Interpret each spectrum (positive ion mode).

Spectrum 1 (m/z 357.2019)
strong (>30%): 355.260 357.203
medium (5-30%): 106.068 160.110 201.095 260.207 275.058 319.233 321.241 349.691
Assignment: Unknown. Eluted at 347 s.

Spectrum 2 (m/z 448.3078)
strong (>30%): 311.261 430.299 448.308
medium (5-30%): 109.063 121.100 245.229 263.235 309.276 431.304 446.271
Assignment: Precursor loses H2O to 430.299, C8H13NO5 to 245.229. Fragments with one fitting formula: 121.100 C9H13+. Eluted at 408 s.

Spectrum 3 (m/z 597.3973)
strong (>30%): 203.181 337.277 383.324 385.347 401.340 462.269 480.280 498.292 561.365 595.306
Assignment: Tentative composition C33H57O9+. This spectrum alone may not be enough to confirm it. Much of the strong signal is not assigned to this ion. Eluted at 416 s.

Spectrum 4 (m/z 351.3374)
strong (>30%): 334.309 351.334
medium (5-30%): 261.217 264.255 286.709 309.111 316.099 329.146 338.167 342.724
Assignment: Unassigned. Eluted at 427 s.

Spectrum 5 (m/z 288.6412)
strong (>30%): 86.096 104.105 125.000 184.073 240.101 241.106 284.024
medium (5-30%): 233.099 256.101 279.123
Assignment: Fragments with one fitting formula: 86.096 C5H12N+. Eluted at 432 s.

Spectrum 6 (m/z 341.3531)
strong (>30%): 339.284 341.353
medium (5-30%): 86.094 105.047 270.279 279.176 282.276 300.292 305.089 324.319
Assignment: No confident match or formula. Eluted at 452 s.

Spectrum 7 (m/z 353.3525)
strong (>30%): 336.327 [C22H42NO+ (loss of NH3)] 353.351 [precursor]
medium (5-30%): 154.122 337.331
weak (<5%): 119.956 193.197 257.164 334.670 337.271 338.324
Assignment: Ion C22H45N2O+, likely [M+H]+ of C22H44N2O; structure open. Estimated probability 0.86. Eluted at 459 s.

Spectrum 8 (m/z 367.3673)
strong (>30%): 367.368 [precursor]
medium (5-30%): 86.097 [C5H12N+] 350.341 [C23H44NO+ (loss of NH3)]
weak (<5%): 149.131 166.084 175.149 [C13H19+ (loss of C10H28N2O)] 189.162 245.238 351.344 365.268
Assignment: Ion C23H47N2O+, likely [M+H]+ of C23H46N2O; structure open. Estimated probability 0.83. Eluted at 468 s.

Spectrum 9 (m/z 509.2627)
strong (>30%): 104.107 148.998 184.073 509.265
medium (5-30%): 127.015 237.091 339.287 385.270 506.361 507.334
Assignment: Fragments with one fitting formula: 104.107 C5H14NO+. Possible markers: 104.107 (choline). Eluted at 490 s.

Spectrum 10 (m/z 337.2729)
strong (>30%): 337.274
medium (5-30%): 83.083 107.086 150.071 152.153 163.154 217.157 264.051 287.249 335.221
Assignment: Tentative composition C21H37O3+. This scan alone may not settle the call. Eluted at 491 s.

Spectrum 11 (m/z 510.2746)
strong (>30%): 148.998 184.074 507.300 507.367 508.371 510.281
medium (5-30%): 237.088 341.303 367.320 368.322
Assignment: Unknown. Eluted at 497 s.

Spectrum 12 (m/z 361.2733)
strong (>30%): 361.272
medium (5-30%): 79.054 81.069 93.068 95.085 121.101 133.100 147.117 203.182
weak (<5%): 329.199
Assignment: The ion is C23H37O3+. Eluted at 536 s.

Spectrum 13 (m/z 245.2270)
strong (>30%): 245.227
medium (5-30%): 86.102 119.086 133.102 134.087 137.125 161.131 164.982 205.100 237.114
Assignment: Tentative composition C18H29+. This scan alone may not settle the call. Eluted at 539 s.

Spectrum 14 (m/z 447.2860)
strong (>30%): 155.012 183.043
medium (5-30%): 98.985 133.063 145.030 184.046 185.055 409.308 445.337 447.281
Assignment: Tentative composition C23H44O6P+. Another ion of the same compound would help confirm this. Eluted at 548 s.

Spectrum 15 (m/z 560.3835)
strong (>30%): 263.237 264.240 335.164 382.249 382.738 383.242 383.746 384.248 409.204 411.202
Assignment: Unknown. Eluted at 550 s.

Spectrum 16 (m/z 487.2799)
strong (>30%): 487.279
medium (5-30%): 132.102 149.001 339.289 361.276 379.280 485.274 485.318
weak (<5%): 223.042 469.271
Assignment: Precursor loses H2O to 469.271. Eluted at 552 s.

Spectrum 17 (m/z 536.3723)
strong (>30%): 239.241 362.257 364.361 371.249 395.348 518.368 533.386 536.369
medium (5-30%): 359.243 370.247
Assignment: The ion is C27H55NO7P+. This scan alone may not settle the call. Eluted at 562 s.

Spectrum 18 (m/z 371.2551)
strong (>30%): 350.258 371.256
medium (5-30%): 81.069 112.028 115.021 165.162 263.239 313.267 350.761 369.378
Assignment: Fragments with one fitting formula: 81.069 C6H9+. Eluted at 570 s.

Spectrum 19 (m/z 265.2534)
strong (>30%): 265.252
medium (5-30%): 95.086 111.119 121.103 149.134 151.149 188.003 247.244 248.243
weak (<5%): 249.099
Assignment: Tentative composition C18H33O+. Eluted at 577 s.

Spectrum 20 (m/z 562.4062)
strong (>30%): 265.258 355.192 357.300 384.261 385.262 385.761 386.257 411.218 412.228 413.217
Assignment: Unassigned. Eluted at 589 s.

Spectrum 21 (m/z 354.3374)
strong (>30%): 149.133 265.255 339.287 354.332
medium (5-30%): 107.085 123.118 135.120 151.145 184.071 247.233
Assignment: Fragments with one fitting formula: 149.133 C11H17+, 123.118 C9H15+, 107.085 C8H11+. Eluted at 607 s.

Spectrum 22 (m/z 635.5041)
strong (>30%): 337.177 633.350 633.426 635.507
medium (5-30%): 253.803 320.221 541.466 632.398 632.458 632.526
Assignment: No annotation. Eluted at 668 s.

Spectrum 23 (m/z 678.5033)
strong (>30%): 184.075 [C12H10NO+] 678.509 [precursor]
medium (5-30%): 133.093 142.941 164.927 185.080 185.136 675.510 676.525 676.561
Assignment: A weak lead: PC 28:0, C36H72NO8P, [M+H]+. Estimated probability 0.58. Eluted at 740 s.

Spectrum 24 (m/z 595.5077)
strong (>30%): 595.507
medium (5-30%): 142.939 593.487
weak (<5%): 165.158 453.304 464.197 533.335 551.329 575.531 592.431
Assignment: Tentative composition C40H67O3+. Another ion of the same compound would help confirm this. Eluted at 846 s.

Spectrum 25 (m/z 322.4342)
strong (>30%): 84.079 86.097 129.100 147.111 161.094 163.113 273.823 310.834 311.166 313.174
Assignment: Fragments with one fitting formula: 86.097 C5H12N+. Possible markers: 86.097 (leucine or isoleucine immonium). Eluted at 898 s.

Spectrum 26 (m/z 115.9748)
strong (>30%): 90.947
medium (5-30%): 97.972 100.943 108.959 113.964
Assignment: Likely inorganic or metal-containing ion. Estimated probability 0.65. Eluted at 899 s.

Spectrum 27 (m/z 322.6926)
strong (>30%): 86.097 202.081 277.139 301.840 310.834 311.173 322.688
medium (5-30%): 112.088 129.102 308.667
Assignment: Fragments with one fitting formula: 86.097 C5H12N+. Possible markers: 86.097 (leucine or isoleucine immonium). Eluted at 899 s.

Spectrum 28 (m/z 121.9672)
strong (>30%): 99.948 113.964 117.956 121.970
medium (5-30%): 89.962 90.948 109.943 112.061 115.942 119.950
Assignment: Likely inorganic or metal-containing ion. Estimated probability 0.80. Eluted at 900 s.

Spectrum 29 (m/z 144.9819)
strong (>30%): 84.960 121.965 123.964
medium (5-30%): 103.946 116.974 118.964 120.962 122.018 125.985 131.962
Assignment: Likely inorganic or metal-containing ion. This scan alone may not settle the call. Estimated probability 0.74. Eluted at 901 s.

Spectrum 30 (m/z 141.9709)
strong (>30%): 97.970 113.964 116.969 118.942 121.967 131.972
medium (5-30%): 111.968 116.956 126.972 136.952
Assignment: Likely inorganic or metal-containing ion. Estimated probability 0.65. Eluted at 901 s.

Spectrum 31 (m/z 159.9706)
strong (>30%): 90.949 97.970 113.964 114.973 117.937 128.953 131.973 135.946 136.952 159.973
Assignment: Likely inorganic or metal-containing ion. This scan alone may not settle the call. Estimated probability 0.78. Eluted at 901 s.

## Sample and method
Organism or sample type: Mus musculus
Instrument: maXis
Preparation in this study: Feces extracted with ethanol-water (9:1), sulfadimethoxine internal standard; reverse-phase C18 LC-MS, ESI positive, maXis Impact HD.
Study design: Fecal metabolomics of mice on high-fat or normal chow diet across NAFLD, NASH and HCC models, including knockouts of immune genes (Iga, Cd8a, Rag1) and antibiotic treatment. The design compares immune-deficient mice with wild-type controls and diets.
Material: feces
Strain: C57Bl/6
Time: 11 months
Treatment: high-fat diet
Health: NASH, obesity, HCC, ABX
Antibiotics: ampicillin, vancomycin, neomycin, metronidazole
Extract: ethanol-water (9:1)
Method: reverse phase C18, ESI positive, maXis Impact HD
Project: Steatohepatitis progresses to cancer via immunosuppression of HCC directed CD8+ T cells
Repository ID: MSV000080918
